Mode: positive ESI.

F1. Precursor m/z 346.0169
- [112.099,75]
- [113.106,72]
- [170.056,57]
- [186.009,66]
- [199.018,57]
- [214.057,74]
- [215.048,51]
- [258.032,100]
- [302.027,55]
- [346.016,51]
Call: Precursor loses CO2 to 302.027. Fragments with one fitting formula: 170.056 C6H8N3O3+, 113.106 C6H13N2+. RT 3699 s.

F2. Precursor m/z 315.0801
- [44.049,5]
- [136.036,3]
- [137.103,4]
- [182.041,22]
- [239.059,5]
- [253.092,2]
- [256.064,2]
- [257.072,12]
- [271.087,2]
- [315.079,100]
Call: Likely EDTA, O=C(O)CN(CCN(CC(=O)O)CC(=O)O)CC(=O)O (C10H16N2O8, [M+Na]+). Class: Carboxylic acids and derivatives. Estimated probability 0.71. RT 3696 s.
Possible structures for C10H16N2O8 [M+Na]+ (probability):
  0.71 EDTA, O=C(O)CN(CCN(CC(=O)O)CC(=O)O)CC(=O)O
  0.29 something else

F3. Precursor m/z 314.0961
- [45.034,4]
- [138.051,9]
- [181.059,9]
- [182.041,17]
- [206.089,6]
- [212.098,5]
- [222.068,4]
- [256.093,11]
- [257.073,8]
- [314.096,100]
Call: Peaks explained: 256.093 C10H14N3O5+, 182.041 C3H8N3O6+. Likely formula C10H17N3O7 ([M+Na]+, ion C10H17N3NaO7+). Estimated probability 0.80. RT 3698 s.

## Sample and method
Organism or sample type: Homo sapiens
Instrument: 6545 Q-TOF LC/MS
Sample metadata: dose: 12 uL injection
Dataset: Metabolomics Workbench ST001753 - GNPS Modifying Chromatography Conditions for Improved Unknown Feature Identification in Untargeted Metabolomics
